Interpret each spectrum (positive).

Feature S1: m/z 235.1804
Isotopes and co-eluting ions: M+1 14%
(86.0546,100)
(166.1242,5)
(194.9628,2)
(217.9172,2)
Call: Best ion formula, uncertain: C14H23N2O+. This scan alone may not settle the call. Much of the strong signal is not assigned to this ion. RT 1.5 min. CE 35.

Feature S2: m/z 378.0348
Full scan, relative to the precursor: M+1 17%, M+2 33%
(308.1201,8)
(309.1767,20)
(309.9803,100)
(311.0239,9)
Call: Likely inorganic or metal-containing ion. This scan alone may not settle the call. (p = 0.78). RT 1.5 min. CE 35.

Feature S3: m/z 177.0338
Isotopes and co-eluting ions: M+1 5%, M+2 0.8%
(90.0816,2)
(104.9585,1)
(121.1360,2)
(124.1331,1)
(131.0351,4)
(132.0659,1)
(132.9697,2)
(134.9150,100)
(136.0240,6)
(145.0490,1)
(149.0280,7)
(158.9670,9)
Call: Likely inorganic or metal-containing ion. This scan alone may not settle the call. (p = 0.78). RT 1.5 min. CE 35.

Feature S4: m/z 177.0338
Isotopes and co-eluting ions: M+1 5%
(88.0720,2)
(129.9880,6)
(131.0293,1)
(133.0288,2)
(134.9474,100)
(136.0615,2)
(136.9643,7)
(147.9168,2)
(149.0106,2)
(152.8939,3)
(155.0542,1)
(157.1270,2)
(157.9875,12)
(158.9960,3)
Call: Likely inorganic or metal-containing ion. This scan alone may not settle the call. (p = 0.78). RT 1.5 min. CE 35.

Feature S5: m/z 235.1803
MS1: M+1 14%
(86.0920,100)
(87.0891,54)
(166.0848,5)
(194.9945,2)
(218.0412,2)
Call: Best ion formula, uncertain: C14H23N2O+. This scan alone may not settle the call. Much of the strong signal is not assigned to this ion. RT 1.5 min. CE 35.

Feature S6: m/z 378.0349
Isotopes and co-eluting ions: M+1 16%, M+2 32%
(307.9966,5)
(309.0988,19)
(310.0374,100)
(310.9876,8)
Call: Likely inorganic or metal-containing ion. This scan alone may not settle the call. (p = 0.78). RT 1.5 min. CE 35.

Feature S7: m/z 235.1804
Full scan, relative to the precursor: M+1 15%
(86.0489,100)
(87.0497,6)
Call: Best ion formula, uncertain: C14H23N2O+. This scan alone may not settle the call. (p = 0.86). RT 1.5 min. CE 35.

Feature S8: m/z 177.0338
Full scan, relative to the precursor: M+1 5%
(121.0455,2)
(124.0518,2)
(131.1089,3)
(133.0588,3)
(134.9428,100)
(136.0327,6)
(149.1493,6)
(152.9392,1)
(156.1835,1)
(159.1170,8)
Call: Likely inorganic or metal-containing ion. This scan alone may not settle the call. (p = 0.78). RT 1.5 min. CE 35.

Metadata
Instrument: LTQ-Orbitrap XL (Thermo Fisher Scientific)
Run details: a blank or control run
Title: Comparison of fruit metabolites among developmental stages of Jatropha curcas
